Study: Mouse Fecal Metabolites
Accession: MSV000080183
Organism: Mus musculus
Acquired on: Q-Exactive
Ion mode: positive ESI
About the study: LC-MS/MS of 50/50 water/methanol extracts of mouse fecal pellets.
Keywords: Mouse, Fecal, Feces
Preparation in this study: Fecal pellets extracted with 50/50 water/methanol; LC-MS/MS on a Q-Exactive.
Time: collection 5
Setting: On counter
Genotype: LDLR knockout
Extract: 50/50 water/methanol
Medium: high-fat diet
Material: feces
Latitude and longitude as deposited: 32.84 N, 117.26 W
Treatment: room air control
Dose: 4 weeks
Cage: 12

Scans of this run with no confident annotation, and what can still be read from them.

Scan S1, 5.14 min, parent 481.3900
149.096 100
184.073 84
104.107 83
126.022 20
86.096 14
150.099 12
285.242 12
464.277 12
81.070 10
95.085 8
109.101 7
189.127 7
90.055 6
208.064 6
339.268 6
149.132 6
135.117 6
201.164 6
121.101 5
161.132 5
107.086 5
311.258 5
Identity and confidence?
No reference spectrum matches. No confident formula. Small ions: 149.132 C11H17+, 135.117 C10H15+, 121.101 C9H13+, 109.101 C8H13+, 104.107 C5H14NO+, 95.085 C7H11+, 90.055 C3H8NO2+, 86.096 C5H12N+, 81.070 C6H9+. Commonly read as 104.107 (choline), though other structures fit.

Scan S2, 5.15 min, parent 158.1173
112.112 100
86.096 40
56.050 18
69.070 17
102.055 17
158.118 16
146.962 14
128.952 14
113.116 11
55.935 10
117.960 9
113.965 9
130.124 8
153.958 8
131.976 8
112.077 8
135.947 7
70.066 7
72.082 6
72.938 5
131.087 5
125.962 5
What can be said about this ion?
C8H16NO2+; most likely C8H15NO2 as [M+H]+. No structure assigned.
Chance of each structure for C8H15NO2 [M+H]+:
- 2-methyl-4-(2-methylpropyl)-1,3-oxazolidin-5-one, CC(C)CC1NC(C)OC1=O 0.09
- 2-(ethenylamino)-4-methylpentanoic acid, C=CNC(CC(C)C)C(=O)O 0.05
- other 0.86
Annotated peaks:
- 158.118 = precursor
- 112.112 = C7H14N+ (CH2O2 lost)
- 112.077 = C6H10NO+ (C2H6O lost)
- 102.055 = C4H8NO2+ (C4H8 lost)
- 86.096 = C5H12N+ (C3H4O2 lost)
- 72.082 = C4H10N+ (C4H6O2 lost)
- 70.066 = C4H8N+ (C4H8O2 lost)
- 69.070 = C5H9+ (C3H7NO2 lost)
- 56.050 = C3H6N+ (C5H10O2 lost)

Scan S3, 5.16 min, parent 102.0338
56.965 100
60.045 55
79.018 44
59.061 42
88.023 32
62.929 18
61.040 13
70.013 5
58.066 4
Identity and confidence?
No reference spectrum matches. No confident formula.

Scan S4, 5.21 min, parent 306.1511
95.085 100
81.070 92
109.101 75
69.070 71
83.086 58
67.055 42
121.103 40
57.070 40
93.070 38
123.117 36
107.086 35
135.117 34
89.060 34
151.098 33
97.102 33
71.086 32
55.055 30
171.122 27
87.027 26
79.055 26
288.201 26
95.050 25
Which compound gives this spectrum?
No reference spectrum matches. Tentative formulas, best first: C17H24NO2S+, score 0.65; C20H20NO2+, score 0.17. The first would be C17H23NO2S as [M+H]+. Under C17H24NO2S+: assigned ions: 135.117 C10H15+, 123.117 C9H15+, 109.101 C8H13+, 107.086 C8H11+, 97.102 C7H13+, 95.085 C7H11+, 95.050 C6H7O+, 93.070 C7H9+, 87.027 C4H7S+, 83.086 C6H11+, 81.070 C6H9+, 79.055 C6H7+, 71.086 C5H11+, 69.070 C5H9+, 67.055 C5H7+, 57.070 C4H9+, 55.055 C4H7+.

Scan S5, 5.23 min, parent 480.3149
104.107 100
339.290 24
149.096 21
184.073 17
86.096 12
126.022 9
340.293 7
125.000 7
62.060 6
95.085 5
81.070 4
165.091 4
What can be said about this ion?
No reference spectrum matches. No confident formula. Small ions: 104.107 C5H14NO+, 86.096 C5H12N+, 62.060 C2H8NO+. Commonly read as 104.107 (choline), though other structures fit.

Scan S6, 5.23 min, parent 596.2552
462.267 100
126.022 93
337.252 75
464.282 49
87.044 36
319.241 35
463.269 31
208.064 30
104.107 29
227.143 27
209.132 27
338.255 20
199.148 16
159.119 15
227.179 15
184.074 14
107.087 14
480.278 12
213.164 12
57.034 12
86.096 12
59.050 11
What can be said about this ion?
Tentatively 3-Sulfocholyltaurine, CC(CCC(=O)NCCS(=O)(=O)O)C1CCC2C3C(O)CC4CC(OS(=O)(=O)O)CCC4(C)C3CC(O)C12C or a related isomer (C26H45NO10S2, [M+H]+). Class: Steroids and steroid derivatives.
Chance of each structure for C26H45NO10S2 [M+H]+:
- 3-Sulfocholyltaurine, CC(CCC(=O)NCCS(=O)(=O)O)C1CCC2C3C(O)CC4CC(OS(=O)(=O)O)CCC4(C)C3CC(O)C12C 0.17
- CC(CCC(=O)NCCS(=O)(=O)O)C1CCC2C3C(OS(=O)(=O)O)CC4CC(O)CCC4(C)C3CC(O)C12C 0.09
- CC(CCC(=O)NCCS(=O)(=O)O)C1CCC2C3C(OS(=O)(=O)O)C(O)C4CC(O)CCC4(C)C3CCC12C 0.05
- other 0.69
Annotated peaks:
- 464.282 = C22H42NO9+ (C4H4OS2 lost)
- 337.252 = C24H33O+
- 319.241 = C24H31+
- 227.179 = C17H23+
- 227.143 = C16H19O+
- 213.164 = C16H21+
- 209.132 = C16H17+
- 208.064 = C7H14NO4S+
- 199.148 = C15H19+
- 126.022 = C2H8NO3S+
- 107.087 = C8H11+
- 104.107 = C5H14NO+
- 87.044 = C4H7O2+
- 86.096 = C5H12N+
- 59.050 = C3H7O+
- 57.034 = C3H5O+

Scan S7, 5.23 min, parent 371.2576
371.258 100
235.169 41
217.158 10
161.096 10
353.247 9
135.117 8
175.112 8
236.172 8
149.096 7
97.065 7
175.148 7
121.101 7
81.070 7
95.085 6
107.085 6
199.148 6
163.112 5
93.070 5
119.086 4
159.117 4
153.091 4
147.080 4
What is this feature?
[M+H]+ of C24H34O3, probably 3-oxochola-4,6-dien-24-oate, CC(CCC(=O)O)C1CCC2C3C=CC4=CC(=O)CCC4(C)C3CCC12C. Class: Steroids and steroid derivatives.
Chance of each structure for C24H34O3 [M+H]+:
- 3-oxochola-4,6-dien-24-oate, CC(CCC(=O)O)C1CCC2C3C=CC4=CC(=O)CCC4(C)C3CCC12C 0.86
- C=CCC1CC2=CC(=O)CCC2(C)C2CCC3(C)C(CC(=O)O)CCC3C12 0.03
- other 0.11
Annotated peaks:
- 371.258 = precursor
- 353.247 = C24H33O2+ (H2O lost)
- 235.169 = C15H23O2+ (C9H12O lost)
- 217.158 = C15H21O+ (C9H14O2 lost)
- 199.148 = C15H19+ (C9H16O3 lost)
- 175.148 = C13H19+ (C11H16O3 lost)
- 175.112 = C12H15O+ (C12H20O2 lost)
- 163.112 = C11H15O+
- 161.096 = C11H13O+
- 159.117 = C12H15+
- 153.091 = C9H13O2+
- 149.096 = C10H13O+
- 147.080 = C10H11O+
- 135.117 = C10H15+
- 121.101 = C9H13+
- 119.086 = C9H11+
- 107.085 = C8H11+
- 97.065 = C6H9O+
- 95.085 = C7H11+
- 93.070 = C7H9+
- 81.070 = C6H9+

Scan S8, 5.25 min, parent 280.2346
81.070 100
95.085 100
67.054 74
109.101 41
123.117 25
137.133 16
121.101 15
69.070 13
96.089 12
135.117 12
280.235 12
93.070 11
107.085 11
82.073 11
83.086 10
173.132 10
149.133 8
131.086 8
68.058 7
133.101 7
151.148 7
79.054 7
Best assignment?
Ion formula C18H31O2+; adduct and structure open. Class: Fatty Acyls. The selected precursor is its M+1 isotope peak.

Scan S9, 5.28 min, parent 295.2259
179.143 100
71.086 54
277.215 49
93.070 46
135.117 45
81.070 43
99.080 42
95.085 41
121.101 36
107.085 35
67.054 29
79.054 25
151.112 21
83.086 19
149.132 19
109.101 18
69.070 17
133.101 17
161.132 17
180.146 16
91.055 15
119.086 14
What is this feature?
C18H31O3+; most likely C18H30O3 as [M+H]+. No structure assigned. Class: Fatty Acyls.
Annotated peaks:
- 277.215 = C18H29O2+ (H2O lost)
- 179.143 = C12H19O+ (C6H12O2 lost)
- 161.132 = C12H17+ (C6H14O3 lost)
- 151.112 = C10H15O+ (C8H16O2 lost)
- 149.132 = C11H17+ (C7H14O3 lost)
- 135.117 = C10H15+ (C8H16O3 lost)
- 133.101 = C10H13+ (C8H18O3 lost)
- 121.101 = C9H13+ (C9H18O3 lost)
- 119.086 = C9H11+ (C9H20O3 lost)
- 109.101 = C8H13+ (C10H18O3 lost)
- 107.085 = C8H11+ (C10H20O3 lost)
- 99.080 = C6H11O+ (C12H20O2 lost)
- 95.085 = C7H11+
- 93.070 = C7H9+
- 91.055 = C7H7+
- 83.086 = C6H11+
- 81.070 = C6H9+
- 79.054 = C6H7+
- 71.086 = C5H11+
- 69.070 = C5H9+
- 67.054 = C5H7+

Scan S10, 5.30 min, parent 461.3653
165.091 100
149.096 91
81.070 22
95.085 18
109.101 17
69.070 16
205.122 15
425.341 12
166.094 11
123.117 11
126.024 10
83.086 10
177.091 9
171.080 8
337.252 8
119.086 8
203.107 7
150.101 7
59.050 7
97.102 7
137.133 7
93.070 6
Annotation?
C29H49O4+; most likely C29H48O4 as [M+H]+. No structure assigned.
Chance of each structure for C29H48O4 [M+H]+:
- 13'-carboxy-alpha-tocopherol, Cc1c(C)c2c(c(C)c1O)CCC(C)(CCCC(C)CCCC(C)CCCC(C)C(=O)O)O2 0.25
- CC(=CCCC(C)(O)CCc1c(C)c(O)c(C)c(C)c1O)CCC=C(C)CCCC(C)(C)O 0.04
- other 0.71
Annotated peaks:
- 425.341 = C29H45O2+ (2 H2O lost)
- 205.122 = C13H17O2+
- 203.107 = C13H15O2+
- 177.091 = C11H13O2+
- 171.080 = C12H11O+
- 165.091 = C10H13O2+
- 149.096 = C10H13O+
- 137.133 = C10H17+
- 123.117 = C9H15+
- 119.086 = C9H11+
- 109.101 = C8H13+
- 97.102 = C7H13+
- 95.085 = C7H11+
- 93.070 = C7H9+
- 83.086 = C6H11+
- 81.070 = C6H9+
- 69.070 = C5H9+
- 59.050 = C3H7O+

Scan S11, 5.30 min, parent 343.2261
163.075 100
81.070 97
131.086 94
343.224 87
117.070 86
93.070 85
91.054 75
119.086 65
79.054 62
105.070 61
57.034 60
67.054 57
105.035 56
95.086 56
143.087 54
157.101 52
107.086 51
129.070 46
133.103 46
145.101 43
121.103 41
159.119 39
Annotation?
Best ion formula, uncertain: C20H32NaO3+. This ion alone may not settle the call.
Annotated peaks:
- 343.224 = precursor
- 163.075 = C10H11O2+ (C10H21NaO lost)
- 157.101 = C12H13+ (C8H19NaO3 lost)
- 145.101 = C11H13+ (C9H19NaO3 lost)
- 131.086 = C10H11+
- 129.070 = C10H9+
- 119.086 = C9H11+
- 117.070 = C9H9+
- 107.086 = C8H11+
- 105.070 = C8H9+
- 105.035 = C7H5O+
- 95.086 = C7H11+
- 93.070 = C7H9+
- 91.054 = C7H7+
- 81.070 = C6H9+
- 79.054 = C6H7+
- 67.054 = C5H7+
- 57.034 = C3H5O+

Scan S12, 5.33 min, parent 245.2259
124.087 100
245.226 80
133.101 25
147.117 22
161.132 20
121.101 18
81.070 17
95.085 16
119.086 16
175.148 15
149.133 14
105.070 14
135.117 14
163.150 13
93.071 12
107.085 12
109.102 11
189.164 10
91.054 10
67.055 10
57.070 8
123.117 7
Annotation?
Ion formula C18H29+; adduct and structure open.
Chance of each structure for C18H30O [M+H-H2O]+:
- octadeca-7,9,12,15-tetraen-6-ol, CCC=CCC=CCC=CC=CC(O)CCCCC 0.13
- octadeca-3,6,10,12-tetraen-9-ol, CCC=CCC=CCC(O)C=CC=CCCCCC 0.11
- other 0.76
Annotated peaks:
- 245.226 = precursor
- 189.164 = C14H21+ (C4H8 lost)
- 175.148 = C13H19+ (C5H10 lost)
- 161.132 = C12H17+ (C6H12 lost)
- 149.133 = C11H17+ (C7H12 lost)
- 147.117 = C11H15+ (C7H14 lost)
- 135.117 = C10H15+ (C8H14 lost)
- 133.101 = C10H13+ (C8H16 lost)
- 123.117 = C9H15+ (C9H14 lost)
- 121.101 = C9H13+ (C9H16 lost)
- 119.086 = C9H11+ (C9H18 lost)
- 109.102 = C8H13+ (C10H16 lost)
- 107.085 = C8H11+ (C10H18 lost)
- 105.070 = C8H9+ (C10H20 lost)
- 95.085 = C7H11+ (C11H18 lost)
- 93.071 = C7H9+ (C11H20 lost)
- 91.054 = C7H7+ (C11H22 lost)
- 81.070 = C6H9+ (C12H20 lost)
- 67.055 = C5H7+ (C13H22 lost)
- 57.070 = C4H9+ (C14H20 lost)

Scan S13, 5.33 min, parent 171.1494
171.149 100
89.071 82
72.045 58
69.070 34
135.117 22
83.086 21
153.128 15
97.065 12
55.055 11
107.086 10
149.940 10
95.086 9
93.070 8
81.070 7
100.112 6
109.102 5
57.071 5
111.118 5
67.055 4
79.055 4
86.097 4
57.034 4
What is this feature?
Tentatively 3-Cyclohexyl-1,1-dimethylurea, CN(C)C(=O)NC1CCCCC1 (C9H18N2O, [M+H]+).
Chance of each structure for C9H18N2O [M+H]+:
- 3-Cyclohexyl-1,1-dimethylurea, CN(C)C(=O)NC1CCCCC1 0.58
- other 0.42
Annotated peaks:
- 171.149 = precursor
- 111.118 = C8H15+ (CH4N2O lost)
- 109.102 = C8H13+ (CH6N2O lost)
- 107.086 = C8H11+ (CH8N2O lost)
- 100.112 = C6H14N+ (C3H5NO lost)
- 97.065 = C6H9O+ (C3H10N2 lost)
- 95.086 = C7H11+ (C2H8N2O lost)
- 93.070 = C7H9+ (C2H10N2O lost)
- 89.071 = C3H9N2O+ (C6H10 lost)
- 86.097 = C5H12N+ (C4H7NO lost)
- 83.086 = C6H11+ (C3H8N2O lost)
- 81.070 = C6H9+ (C3H10N2O lost)
- 79.055 = C6H7+ (C3H12N2O lost)
- 72.045 = C3H6NO+ (C6H13N lost)
- 69.070 = C5H9+ (C4H10N2O lost)
- 67.055 = C5H7+ (C4H12N2O lost)
- 57.071 = C4H9+ (C5H10N2O lost)
- 57.034 = C3H5O+ (C6H14N2 lost)
- 55.055 = C4H7+ (C5H12N2O lost)

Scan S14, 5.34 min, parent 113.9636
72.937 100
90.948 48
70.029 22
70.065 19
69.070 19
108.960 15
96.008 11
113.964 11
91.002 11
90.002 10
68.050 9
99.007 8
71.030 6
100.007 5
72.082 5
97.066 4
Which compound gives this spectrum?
Reads as iron adduct ion (FeC2H4NO+).

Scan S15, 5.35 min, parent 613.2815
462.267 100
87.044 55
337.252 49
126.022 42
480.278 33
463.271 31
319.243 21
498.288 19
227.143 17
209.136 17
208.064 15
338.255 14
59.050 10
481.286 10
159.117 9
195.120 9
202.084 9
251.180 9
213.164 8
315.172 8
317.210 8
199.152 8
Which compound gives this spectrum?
Best ion formula, uncertain: C26H49N2O10S2+.
Chance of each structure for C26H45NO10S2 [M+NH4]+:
- 3-Sulfocholyltaurine, CC(CCC(=O)NCCS(=O)(=O)O)C1CCC2C3C(O)CC4CC(OS(=O)(=O)O)CCC4(C)C3CC(O)C12C 0.17
- CC(CCC(=O)NCCS(=O)(=O)O)C1CCC2C3C(OS(=O)(=O)O)C(O)C4CC(O)CCC4(C)C3CCC12C 0.05
- CC(CCC(=O)NCCS(=O)(=O)O)C1CCC2C3C(OS(=O)(=O)O)CC4CC(O)CCC4(C)C3CC(O)C12C 0.05
- other 0.73
Annotated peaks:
- 498.288 = C23H48NO6S2+ (C3HNO4 lost)
- 481.286 = C23H45O8S+ (C3H4N2O2S lost)
- 227.143 = C16H19O+
- 213.164 = C16H21+
- 209.136 = C13H21S+
- 208.064 = C7H14NO4S+
- 199.152 = C12H23S+
- 195.120 = C12H19S+
- 159.117 = C12H15+
- 126.022 = C2H8NO3S+
- 87.044 = C4H7O2+
- 59.050 = C3H7O+

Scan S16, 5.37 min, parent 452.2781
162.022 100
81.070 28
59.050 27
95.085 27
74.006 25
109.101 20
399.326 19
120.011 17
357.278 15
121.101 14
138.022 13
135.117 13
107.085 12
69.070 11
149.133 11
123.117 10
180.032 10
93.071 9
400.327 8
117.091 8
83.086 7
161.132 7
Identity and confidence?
Tentatively CC(=O)NC(CS(=O)CC=C(C)CCC=C(C)CCC=C(C)CCC=C(C)C)C(=O)O (C25H41NO4S, [M+H]+).
Chance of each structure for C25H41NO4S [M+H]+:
- CC(=O)NC(CS(=O)CC=C(C)CCC=C(C)CCC=C(C)CCC=C(C)C)C(=O)O 0.50
- other 0.50
Annotated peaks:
- 357.278 = C24H37O2+ (CH5NO2S lost)
- 180.032 = C5H10NO4S+
- 162.022 = C5H8NO3S+
- 161.132 = C12H17+
- 149.133 = C11H17+
- 138.022 = C3H8NO3S+
- 135.117 = C10H15+
- 123.117 = C9H15+
- 121.101 = C9H13+
- 120.011 = C3H6NO2S+
- 117.091 = C6H13O2+
- 109.101 = C8H13+
- 107.085 = C8H11+
- 95.085 = C7H11+
- 93.071 = C7H9+
- 83.086 = C6H11+
- 81.070 = C6H9+
- 74.006 = C2H4NS+
- 69.070 = C5H9+
- 59.050 = C3H7O+

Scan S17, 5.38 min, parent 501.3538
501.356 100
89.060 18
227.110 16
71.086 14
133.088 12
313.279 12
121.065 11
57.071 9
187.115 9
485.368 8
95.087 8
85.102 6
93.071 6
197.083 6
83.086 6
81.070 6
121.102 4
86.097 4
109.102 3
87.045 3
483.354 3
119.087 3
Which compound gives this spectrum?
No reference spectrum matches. No confident formula. Small ions: 121.102 C9H13+, 109.102 C8H13+, 95.087 C7H11+, 93.071 C7H9+, 89.060 C4H9O2+, 87.045 C4H7O2+, 86.097 C5H12N+, 85.102 C6H13+, 83.086 C6H11+, 81.070 C6H9+, 71.086 C5H11+, 57.071 C4H9+. Commonly read as 89.060 (polyethylene glycol unit), 86.097 (leucine or isoleucine immonium), though other structures fit.

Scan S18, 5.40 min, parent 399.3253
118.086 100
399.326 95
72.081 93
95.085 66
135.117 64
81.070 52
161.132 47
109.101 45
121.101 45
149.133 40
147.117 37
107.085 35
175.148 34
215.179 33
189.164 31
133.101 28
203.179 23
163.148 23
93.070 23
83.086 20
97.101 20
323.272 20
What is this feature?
Ion formula C27H43O2+; adduct and structure open.
Chance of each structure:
- 3-hydroxy-5-cholestenoic acid, CC(CCCC(C)C1CCC2C3CC=C4CC(O)CCC4(C)C3CCC12C)C(=O)O as [M+H-H2O]+ 0.11
- 3beta,7beta-Dihydroxy-5beta-cholestan-26-oic acid, CC(CCCC(C)C1CCC2C3C(O)CC4CC(O)CCC4(C)C3CCC12C)C(=O)O as [M+H-2H2O]+ 0.08
- CC(CCC(O)C(C)C(=O)O)C1CCC2C3CCC4CC(O)CCC4(C)C3CCC12C as [M+H-2H2O]+ 0.03
- other 0.78
Annotated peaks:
- 399.326 = precursor
- 323.272 = C24H35+ (C3H8O2 lost)
- 215.179 = C16H23+ (C11H20O2 lost)
- 203.179 = C15H23+ (C12H20O2 lost)
- 189.164 = C14H21+
- 175.148 = C13H19+
- 163.148 = C12H19+
- 161.132 = C12H17+
- 149.133 = C11H17+
- 147.117 = C11H15+
- 135.117 = C10H15+
- 133.101 = C10H13+
- 121.101 = C9H13+
- 109.101 = C8H13+
- 107.085 = C8H11+
- 97.101 = C7H13+
- 95.085 = C7H11+
- 93.070 = C7H9+
- 83.086 = C6H11+
- 81.070 = C6H9+

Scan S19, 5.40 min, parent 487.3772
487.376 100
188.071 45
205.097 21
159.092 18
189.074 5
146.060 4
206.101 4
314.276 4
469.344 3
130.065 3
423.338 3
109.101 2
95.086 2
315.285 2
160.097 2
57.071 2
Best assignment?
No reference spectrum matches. No confident formula. Small ions: 159.092 C10H11N2+, 130.065 C9H8N+, 109.101 C8H13+, 95.086 C7H11+. Commonly read as 159.092 (tryptophan immonium), though other structures fit.

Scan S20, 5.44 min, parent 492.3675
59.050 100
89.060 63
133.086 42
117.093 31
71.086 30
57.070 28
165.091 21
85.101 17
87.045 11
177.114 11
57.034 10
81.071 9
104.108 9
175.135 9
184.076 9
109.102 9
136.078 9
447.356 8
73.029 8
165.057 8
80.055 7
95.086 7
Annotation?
Best ion formula, uncertain: C29H50NO5+. This ion alone may not settle the call.
Annotated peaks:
- 184.076 = C12H10NO+
- 165.091 = C10H13O2+
- 109.102 = C8H13+
- 104.108 = C5H14NO+
- 95.086 = C7H11+
- 87.045 = C4H7O2+
- 85.101 = C6H13+
- 81.071 = C6H9+
- 73.029 = C3H5O2+
- 71.086 = C5H11+
- 59.050 = C3H7O+
- 57.070 = C4H9+
- 57.034 = C3H5O+

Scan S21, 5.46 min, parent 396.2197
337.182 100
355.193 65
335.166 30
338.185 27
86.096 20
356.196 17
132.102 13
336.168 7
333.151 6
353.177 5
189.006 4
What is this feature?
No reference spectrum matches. Tentative formulas, best first: C21H34NO4S+, score 0.51; C24H30NO4+, score 0.42. The first would be C21H33NO4S as [M+H]+. Under C21H34NO4S+: assigned ions: 355.193 C19H31O4S+, 353.177 C19H29O4S+, 337.182 C19H29O3S+, 335.166 C19H27O3S+, 333.151 C19H25O3S+, 132.102 C6H14NO2+, 86.096 C5H12N+.

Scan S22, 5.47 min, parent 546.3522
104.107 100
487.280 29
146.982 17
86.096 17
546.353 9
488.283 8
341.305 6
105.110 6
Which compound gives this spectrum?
C26H54NNaO7P+; most likely C26H54NO7P as [M+Na]+. No structure assigned. Class: Glycerophospholipids.
Annotated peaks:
- 546.353 = precursor
- 487.280 = C23H45NaO7P+ (C3H9N lost)
- 341.305 = C21H41O3+
- 146.982 = C2H5NaO4P+
- 104.107 = C5H14NO+
- 86.096 = C5H12N+
